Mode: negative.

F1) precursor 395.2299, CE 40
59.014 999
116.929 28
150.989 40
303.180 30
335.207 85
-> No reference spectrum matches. Candidate ion formulas, none certain: C18H35O9- (score 0.88, explains 48%). If C18H35O9-: peaks explained: 150.989 C3H3O7-, 59.014 C2H3O2-. It comes off at 14.1 min.

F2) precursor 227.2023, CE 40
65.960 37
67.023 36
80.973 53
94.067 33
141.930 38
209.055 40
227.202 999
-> Tentative composition C14H27O2-. It comes off at 14.1 min.

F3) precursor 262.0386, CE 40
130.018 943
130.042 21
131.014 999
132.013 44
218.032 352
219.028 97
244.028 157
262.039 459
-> Reads as metal adduct ion. (p = 0.60). It comes off at 14.1 min.

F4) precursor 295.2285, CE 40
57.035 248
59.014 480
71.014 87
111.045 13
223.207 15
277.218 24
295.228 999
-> A weak lead: FA 18:2;O, C18H32O3, [M-H]-. (p = 0.63). It comes off at 14.1 min.
Peak formulas, by exact mass: 57.035: C3H5O-; 59.014: C2H3O2-; 71.014: C3H3O2-; 277.218: C18H29O2- (H2O lost); 295.228: C18H31O3- precursor

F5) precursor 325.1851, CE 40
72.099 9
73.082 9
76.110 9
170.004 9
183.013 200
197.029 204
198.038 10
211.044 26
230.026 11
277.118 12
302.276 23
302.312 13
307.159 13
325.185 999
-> Ion C18H29O3S-, likely [M-H]- of C18H30O3S; structure open. Class: Benzene and substituted derivatives. This scan alone may not settle the call. (p = 0.93). It comes off at 14.1 min.
Peak formulas, by exact mass: 183.013: C8H7O3S-; 197.029: C9H9O3S-; 211.044: C10H11O3S-; 325.185: C18H29O3S- precursor
Structure candidates for C18H30O3S [M-H]-, most likely first: 4-dodecan-3-ylbenzenesulfonic acid, CCCCCCCCCC(CC)c1ccc(S(=O)(=O)O)cc1: 0.16; 4-dodecan-6-ylbenzenesulfonic acid, CCCCCCC(CCCCC)c1ccc(S(=O)(=O)O)cc1: 0.11; 4-dodecan-2-ylbenzenesulfonic acid, CCCCCCCCCCC(C)c1ccc(S(=O)(=O)O)cc1: 0.06; Dodecylbenzenesulfonic acid, CCCCCCCCCCCCc1ccc(S(=O)(=O)O)cc1: 0.05; other: 0.62

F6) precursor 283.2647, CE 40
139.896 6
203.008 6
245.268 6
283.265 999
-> Tentative composition C18H35O2-. May be an in-source fragment. It comes off at 14.1 min.

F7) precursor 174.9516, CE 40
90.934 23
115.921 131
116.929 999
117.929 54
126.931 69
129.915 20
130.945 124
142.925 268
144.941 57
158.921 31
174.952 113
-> Reads as inorganic or metal-containing ion. (p = 0.80). It comes off at 14.1 min.

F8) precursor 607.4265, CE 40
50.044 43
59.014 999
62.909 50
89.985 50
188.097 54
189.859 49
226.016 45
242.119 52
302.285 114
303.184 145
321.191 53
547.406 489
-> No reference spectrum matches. No confident formula. Mass differences fit C2H4O2 to 547.406. It comes off at 14.2 min.

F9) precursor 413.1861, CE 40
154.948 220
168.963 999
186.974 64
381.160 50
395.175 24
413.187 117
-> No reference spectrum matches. Candidate ion formulas, none certain: C17H33O9S- (score 0.29, explains 51%). It comes off at 14.2 min.

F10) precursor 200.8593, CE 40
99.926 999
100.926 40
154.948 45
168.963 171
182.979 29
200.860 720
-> Reads as inorganic or metal-containing ion. (p = 0.80). It comes off at 14.2 min.

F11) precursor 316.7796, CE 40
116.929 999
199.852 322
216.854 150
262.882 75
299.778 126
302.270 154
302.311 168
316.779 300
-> Reads as inorganic or metal-containing ion. (p = 0.80). It comes off at 14.2 min.

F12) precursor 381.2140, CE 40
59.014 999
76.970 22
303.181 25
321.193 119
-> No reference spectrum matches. Candidate ion formulas, none certain: C17H33O9- (score 0.89, explains 71%). If C17H33O9-: main product ions: 321.193 C15H29O7-, 59.014 C2H3O2-. Mass differences fit C2H4O2 to 321.193. It comes off at 14.2 min.

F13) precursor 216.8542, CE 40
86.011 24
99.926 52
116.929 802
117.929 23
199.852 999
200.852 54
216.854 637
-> Reads as inorganic or metal-containing ion. (p = 0.80). It comes off at 14.2 min.

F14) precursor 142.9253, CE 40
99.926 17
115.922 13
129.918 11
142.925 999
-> Tentative composition C3BrN2-. It comes off at 14.2 min.

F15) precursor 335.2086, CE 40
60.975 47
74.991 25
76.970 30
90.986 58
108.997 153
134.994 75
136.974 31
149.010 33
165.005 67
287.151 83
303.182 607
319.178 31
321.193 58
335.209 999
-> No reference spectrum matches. Candidate ion formulas, none certain: C16H31O7- (score 0.90, explains 52%). The first would be C16H32O7 as [M-H]-. If C16H31O7-: fragments: 321.193 C15H29O7-, 303.182 C15H27O6-, 287.151 C14H23O6-, 165.005 C4H5O7-, 149.010 C4H5O6-, 136.974 C2HO7-, 134.994 C3H3O6-. Mass differences fit CH4O to 303.182. It comes off at 14.2 min.

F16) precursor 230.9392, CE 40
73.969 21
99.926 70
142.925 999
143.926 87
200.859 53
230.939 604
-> Reads as inorganic or metal-containing ion. (p = 0.80). It comes off at 14.2 min.

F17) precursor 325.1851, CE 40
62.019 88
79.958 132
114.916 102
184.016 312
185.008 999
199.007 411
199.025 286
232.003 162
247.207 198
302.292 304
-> Ion formula C18H29O3S-; adduct and structure open. This scan alone may not settle the call. Much of the strong signal is not assigned to this ion. It comes off at 14.2 min.

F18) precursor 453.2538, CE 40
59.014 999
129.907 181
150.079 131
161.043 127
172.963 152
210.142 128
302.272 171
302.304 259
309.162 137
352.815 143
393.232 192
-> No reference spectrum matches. No confident formula. Mass differences fit C2H4O2 to 393.232. It comes off at 14.2 min.

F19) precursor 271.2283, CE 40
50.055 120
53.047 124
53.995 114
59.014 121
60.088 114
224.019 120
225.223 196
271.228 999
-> Tentative composition C16H31O3-. It comes off at 14.2 min.

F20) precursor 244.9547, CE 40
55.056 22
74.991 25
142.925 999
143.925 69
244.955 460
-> Reads as inorganic or metal-containing ion. This scan alone may not settle the call. (p = 0.78). It comes off at 14.2 min.

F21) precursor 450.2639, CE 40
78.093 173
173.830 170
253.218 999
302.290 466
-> Likely the lipid LPE 16:1 (C21H42NO7P, [M-H]-). (p = 0.82). It comes off at 14.2 min.
Peak formulas, by exact mass: 253.218: C16H29O2-

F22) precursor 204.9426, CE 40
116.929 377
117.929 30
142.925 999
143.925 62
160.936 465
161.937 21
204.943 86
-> Reads as inorganic or metal-containing ion. (p = 0.80). It comes off at 14.2 min.

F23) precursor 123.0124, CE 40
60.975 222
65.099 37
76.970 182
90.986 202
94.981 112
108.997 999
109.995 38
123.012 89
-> Tentative composition C3H7O3S-. (p = 0.63). It comes off at 14.2 min.
Peak formulas, by exact mass: 60.975: CHOS- (C2H6O2 lost); 76.970: CHO2S- (C2H6O lost); 90.986: C2H3O2S- (CH4O lost); 94.981: CH3O3S- (C2H4 lost); 108.997: C2H5O3S- (CH2 lost); 123.012: C3H7O3S- precursor

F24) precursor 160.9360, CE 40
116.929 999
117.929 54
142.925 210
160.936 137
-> Reads as inorganic or metal-containing ion. (p = 0.80). It comes off at 14.3 min.

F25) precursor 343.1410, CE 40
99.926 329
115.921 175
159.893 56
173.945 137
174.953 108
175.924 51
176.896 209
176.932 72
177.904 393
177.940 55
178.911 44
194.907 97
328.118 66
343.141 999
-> Reads as metal adduct ion. (p = 0.76). It comes off at 14.3 min.

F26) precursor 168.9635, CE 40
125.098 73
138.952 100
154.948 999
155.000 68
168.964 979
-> Reads as inorganic or metal-containing ion. (p = 0.80). It comes off at 14.3 min.

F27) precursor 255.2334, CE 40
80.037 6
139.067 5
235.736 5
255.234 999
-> Tentative composition C16H31O2-. May be an in-source fragment. It comes off at 14.3 min.

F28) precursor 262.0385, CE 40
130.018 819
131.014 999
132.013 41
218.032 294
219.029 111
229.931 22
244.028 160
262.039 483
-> Reads as metal adduct ion. (p = 0.60). It comes off at 14.3 min.

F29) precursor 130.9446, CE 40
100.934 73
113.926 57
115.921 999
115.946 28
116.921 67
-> Reads as inorganic or metal-containing ion. (p = 0.80). It comes off at 14.3 min.

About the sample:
Source: Mus musculus
Mass spectrometer: Thermo Q Exactive HF hybrid Orbitrap
Preparation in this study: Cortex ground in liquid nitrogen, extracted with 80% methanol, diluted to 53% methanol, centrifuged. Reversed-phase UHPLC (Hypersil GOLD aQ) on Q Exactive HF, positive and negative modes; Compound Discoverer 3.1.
Sample: material: anterior cingulate cortex; genotype: wild type; strain: FVB129 (wild-type control for FMR1); treatment: WT; sample source: Anterior Cingulate Cortex
Project: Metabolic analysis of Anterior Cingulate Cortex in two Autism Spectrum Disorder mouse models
